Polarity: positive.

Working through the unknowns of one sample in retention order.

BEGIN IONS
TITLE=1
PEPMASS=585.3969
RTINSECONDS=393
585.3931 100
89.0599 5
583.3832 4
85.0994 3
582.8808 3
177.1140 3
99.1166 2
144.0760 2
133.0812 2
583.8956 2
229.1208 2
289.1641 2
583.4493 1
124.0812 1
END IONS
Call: By mass alone: 144.0760 C5H10N3O2+, 99.1166 C7H15+, 89.0599 C4H9O2+. Possible markers: 89.0599 (polyethylene glycol unit). No formula scored well. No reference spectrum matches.

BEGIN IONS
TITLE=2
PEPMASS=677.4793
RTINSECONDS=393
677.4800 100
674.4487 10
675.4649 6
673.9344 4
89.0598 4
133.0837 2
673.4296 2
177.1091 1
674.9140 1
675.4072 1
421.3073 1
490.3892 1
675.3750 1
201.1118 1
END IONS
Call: Best ion formula, uncertain: C34H70NaO11+. This ion alone may not settle the call.

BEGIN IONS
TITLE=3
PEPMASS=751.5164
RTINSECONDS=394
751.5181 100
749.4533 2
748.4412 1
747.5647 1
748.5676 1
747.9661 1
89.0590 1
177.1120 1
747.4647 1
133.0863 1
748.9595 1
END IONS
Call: Ion formula C37H76NaO13+; adduct and structure open. This ion alone may not settle the call.

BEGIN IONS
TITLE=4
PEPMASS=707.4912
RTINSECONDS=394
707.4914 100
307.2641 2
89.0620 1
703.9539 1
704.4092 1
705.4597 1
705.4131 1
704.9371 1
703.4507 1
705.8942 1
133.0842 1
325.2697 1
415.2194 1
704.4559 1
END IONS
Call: Best ion formula, uncertain: C35H72NaO12+. This ion alone may not settle the call.

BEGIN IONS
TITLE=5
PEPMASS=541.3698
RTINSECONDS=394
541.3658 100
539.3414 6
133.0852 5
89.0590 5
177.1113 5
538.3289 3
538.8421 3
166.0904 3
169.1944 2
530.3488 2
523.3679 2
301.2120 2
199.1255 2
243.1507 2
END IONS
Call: By mass alone: 169.1944 C12H25+, 89.0590 C4H9O2+. Possible markers: 89.0590 (polyethylene glycol unit). No formula scored well. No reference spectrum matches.

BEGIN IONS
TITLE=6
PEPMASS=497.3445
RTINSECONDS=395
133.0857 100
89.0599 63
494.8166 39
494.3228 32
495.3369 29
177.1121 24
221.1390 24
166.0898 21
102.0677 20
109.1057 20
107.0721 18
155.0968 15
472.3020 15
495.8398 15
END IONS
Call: By mass alone: 133.0857 C6H13O3+, 89.0599 C4H9O2+. Possible markers: 133.0857 (polyethylene glycol unit), 89.0599 (polyethylene glycol unit). No formula scored well. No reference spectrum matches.

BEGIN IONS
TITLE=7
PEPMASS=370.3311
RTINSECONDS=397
370.3299 100 C22H44NO3+ precursor
106.0856 66 C4H12NO2+
88.0746 24 C4H10NO+
309.2793 15 C20H37O2+ loss of C2H7NO
352.3236 10
107.0920 7
310.2833 6
135.1140 5
97.1010 4 C7H13+
95.0858 4 C7H11+
245.0685 3
107.0654 3
263.2307 3
351.3090 3
END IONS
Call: Ion formula C22H44NO3+; adduct and structure open. This scan alone may not settle the call.

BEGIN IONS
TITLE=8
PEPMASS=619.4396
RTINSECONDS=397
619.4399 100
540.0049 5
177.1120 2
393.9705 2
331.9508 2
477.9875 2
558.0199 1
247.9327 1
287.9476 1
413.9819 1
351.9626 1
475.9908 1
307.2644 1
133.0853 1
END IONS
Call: Ion formula C31H64NaO10+; adduct and structure open. This ion alone may not settle the call.

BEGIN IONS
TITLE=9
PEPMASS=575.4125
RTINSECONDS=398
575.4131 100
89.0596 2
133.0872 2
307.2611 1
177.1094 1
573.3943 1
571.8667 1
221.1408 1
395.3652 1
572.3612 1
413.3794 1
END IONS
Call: Best ion formula, uncertain: C29H60NaO9+. This scan alone may not settle the call.

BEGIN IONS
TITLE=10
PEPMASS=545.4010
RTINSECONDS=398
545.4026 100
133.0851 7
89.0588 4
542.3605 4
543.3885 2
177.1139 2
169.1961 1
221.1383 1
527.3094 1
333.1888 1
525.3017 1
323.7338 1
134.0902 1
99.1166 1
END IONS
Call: Best ion formula, uncertain: C28H58NaO8+. This scan alone may not settle the call.

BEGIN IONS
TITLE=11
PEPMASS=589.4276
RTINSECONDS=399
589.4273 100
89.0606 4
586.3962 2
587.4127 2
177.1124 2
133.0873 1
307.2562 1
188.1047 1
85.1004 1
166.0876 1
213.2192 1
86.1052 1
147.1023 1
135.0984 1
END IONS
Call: Best ion formula, uncertain: C30H62NaO9+. This scan alone may not settle the call.

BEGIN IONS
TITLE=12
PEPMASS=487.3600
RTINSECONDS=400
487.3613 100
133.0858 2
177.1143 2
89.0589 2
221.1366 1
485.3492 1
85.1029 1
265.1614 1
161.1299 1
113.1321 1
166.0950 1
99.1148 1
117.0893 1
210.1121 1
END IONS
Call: Best ion formula, uncertain: C25H52NaO7+. This scan alone may not settle the call.

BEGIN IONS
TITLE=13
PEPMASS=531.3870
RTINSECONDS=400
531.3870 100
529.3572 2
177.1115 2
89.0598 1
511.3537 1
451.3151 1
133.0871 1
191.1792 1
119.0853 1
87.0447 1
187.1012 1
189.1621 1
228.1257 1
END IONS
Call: Best ion formula, uncertain: C27H56NaO8+. This scan alone may not settle the call.

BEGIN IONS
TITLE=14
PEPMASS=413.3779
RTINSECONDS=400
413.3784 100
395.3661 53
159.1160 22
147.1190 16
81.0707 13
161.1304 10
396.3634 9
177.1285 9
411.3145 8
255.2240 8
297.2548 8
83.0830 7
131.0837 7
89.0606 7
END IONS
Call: Ion formula C29H49O+; adduct and structure open.

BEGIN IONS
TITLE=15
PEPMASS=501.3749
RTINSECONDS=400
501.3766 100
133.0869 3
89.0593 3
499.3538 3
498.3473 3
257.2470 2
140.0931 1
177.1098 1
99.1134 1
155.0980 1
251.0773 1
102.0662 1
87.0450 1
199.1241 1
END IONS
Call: Best ion formula, uncertain: C26H54NaO7+. This scan alone may not settle the call.

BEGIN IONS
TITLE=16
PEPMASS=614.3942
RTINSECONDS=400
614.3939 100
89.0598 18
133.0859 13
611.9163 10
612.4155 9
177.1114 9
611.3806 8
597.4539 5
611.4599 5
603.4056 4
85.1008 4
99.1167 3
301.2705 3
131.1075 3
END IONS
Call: By mass alone: 133.0859 C6H13O3+, 99.1167 C7H15+, 89.0598 C4H9O2+, 85.1008 C6H13+. Possible markers: 133.0859 (polyethylene glycol unit), 89.0598 (polyethylene glycol unit). No formula scored well. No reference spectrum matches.

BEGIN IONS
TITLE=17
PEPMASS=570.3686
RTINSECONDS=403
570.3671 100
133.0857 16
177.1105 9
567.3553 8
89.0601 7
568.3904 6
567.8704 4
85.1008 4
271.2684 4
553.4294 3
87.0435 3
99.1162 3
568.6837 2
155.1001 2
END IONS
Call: By mass alone: 133.0857 C6H13O3+, 99.1162 C7H15+, 89.0601 C4H9O2+, 87.0435 C4H7O2+, 85.1008 C6H13+. Possible markers: 133.0857 (polyethylene glycol unit), 89.0601 (polyethylene glycol unit). No formula scored well. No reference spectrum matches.

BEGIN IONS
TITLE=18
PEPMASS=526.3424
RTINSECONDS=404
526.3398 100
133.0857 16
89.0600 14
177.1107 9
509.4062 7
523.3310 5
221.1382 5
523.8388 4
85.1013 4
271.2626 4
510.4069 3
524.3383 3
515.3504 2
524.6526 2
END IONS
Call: By mass alone: 133.0857 C6H13O3+, 89.0600 C4H9O2+, 85.1013 C6H13+. Possible markers: 133.0857 (polyethylene glycol unit), 89.0600 (polyethylene glycol unit). No formula scored well. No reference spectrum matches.

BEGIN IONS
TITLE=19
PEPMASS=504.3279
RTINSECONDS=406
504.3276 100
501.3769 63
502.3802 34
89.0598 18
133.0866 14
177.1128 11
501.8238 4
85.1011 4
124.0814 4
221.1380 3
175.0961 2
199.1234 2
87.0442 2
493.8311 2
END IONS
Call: By mass alone: 89.0598 C4H9O2+, 85.1011 C6H13+. Possible markers: 89.0598 (polyethylene glycol unit). No formula scored well. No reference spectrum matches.

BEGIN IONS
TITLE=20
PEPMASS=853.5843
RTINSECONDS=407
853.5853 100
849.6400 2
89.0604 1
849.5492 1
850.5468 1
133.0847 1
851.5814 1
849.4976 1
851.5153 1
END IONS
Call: Best ion formula, uncertain: C42H86NaO15+. This ion alone may not settle the call.

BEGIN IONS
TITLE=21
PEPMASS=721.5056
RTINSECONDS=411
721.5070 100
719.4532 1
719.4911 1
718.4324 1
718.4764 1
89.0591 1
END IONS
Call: Best ion formula, uncertain: C36H74NaO12+. This ion alone may not settle the call.

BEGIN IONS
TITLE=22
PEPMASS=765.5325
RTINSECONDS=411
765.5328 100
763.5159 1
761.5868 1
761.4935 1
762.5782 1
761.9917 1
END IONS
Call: Best ion formula, uncertain: C38H78NaO13+. This ion alone may not settle the call.

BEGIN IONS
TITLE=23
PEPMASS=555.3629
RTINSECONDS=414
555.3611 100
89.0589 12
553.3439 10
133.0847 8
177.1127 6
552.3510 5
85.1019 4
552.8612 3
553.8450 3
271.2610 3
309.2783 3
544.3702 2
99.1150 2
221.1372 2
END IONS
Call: By mass alone: 89.0589 C4H9O2+. Possible markers: 89.0589 (polyethylene glycol unit). No formula scored well. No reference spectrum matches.

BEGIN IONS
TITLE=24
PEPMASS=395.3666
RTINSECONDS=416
395.3668 100 C29H47+ precursor
145.0998 14
159.1175 9 C12H15+
133.1012 7 C10H13+
81.0697 7 C6H9+
147.1176 6
105.0703 5 C8H9+
173.1283 4
131.0874 4
157.1004 3 C12H13+
85.1013 3 C6H13+
117.0689 3 C9H9+
119.0851 3 C9H11+
95.0856 3 C7H11+
END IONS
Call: Best ion formula, uncertain: C29H47+. Likely class: Steroids and steroid derivatives.
Possible structures (probability): Ikshusterol, CCC(CCC(C)C1CCC2C3C(O)C=C4CC(O)CCC4(C)C3CCC12C)C(C)C as [M+H-2H2O]+: 0.19 | Stigmast-4-ene-3,6-diol, CCC(CCC(C)C1CCC2C3CC(O)C4=CC(O)CCC4(C)C3CCC12C)C(C)C as [M+H-2H2O]+: 0.04 | CCC(CCC(C)C1CCC2C3C=CC4=CC=CCC4(C)C3CCC12C)C(C)C as [M+H]+: 0.04 | something else: 0.73

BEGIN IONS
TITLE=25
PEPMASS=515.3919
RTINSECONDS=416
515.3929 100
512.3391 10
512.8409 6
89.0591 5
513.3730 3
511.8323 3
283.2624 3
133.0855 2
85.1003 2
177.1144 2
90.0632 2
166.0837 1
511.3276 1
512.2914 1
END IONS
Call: By mass alone: 133.0855 C6H13O3+, 89.0591 C4H9O2+, 85.1003 C6H13+. Possible markers: 133.0855 (polyethylene glycol unit), 89.0591 (polyethylene glycol unit). No formula scored well. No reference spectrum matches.

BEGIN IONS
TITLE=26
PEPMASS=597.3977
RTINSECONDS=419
309.2794 100 C20H37O2+
89.0591 36
177.1112 29
133.0858 26
310.2822 24
594.3610 17
594.8599 11
283.2625 7 C18H35O2+
127.1494 6
83.0858 5 C6H11+
131.0710 5 C6H11O3+
271.2634 5 C17H35O2+
311.2841 5
315.2907 5
END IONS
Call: Best ion formula, uncertain: C29H53N6O7+. This spectrum alone may not be enough to confirm it.

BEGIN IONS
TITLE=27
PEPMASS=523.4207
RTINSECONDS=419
89.0595 100
133.0855 61
271.2625 40 C17H35O2+
177.1118 40
327.2001 34 C14H31O8+
315.2914 32
523.4206 25 C28H59O8+ precursor
227.2346 25
309.2758 23
191.1242 20
113.1337 16
85.1004 15 C6H13+
99.1149 14
87.0813 14 C5H11O+
END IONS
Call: Likely formula C28H58O8 ([M+H]+, ion C28H59O8+). This scan alone may not settle the call.
Possible structures for C28H58O8 [M+H]+ (probability): CCCCCCCCCCCCCCOCCOCCOCCOCCOCCOCCOCCO: 0.28 | something else: 0.72

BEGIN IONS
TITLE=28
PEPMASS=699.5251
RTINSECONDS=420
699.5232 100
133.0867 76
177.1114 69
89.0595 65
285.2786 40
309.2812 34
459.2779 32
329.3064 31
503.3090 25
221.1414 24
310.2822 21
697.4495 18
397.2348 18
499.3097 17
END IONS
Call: Best ion formula, uncertain: C36H75O12+. This scan alone may not settle the call.

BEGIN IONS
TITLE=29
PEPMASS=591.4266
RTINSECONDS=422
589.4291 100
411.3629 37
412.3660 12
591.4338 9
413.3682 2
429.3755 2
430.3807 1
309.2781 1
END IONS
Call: Likely formula C35H58O7 ([M+H]+, ion C35H59O7+). Some main peaks are unassigned, so the spectrum may be mixed.
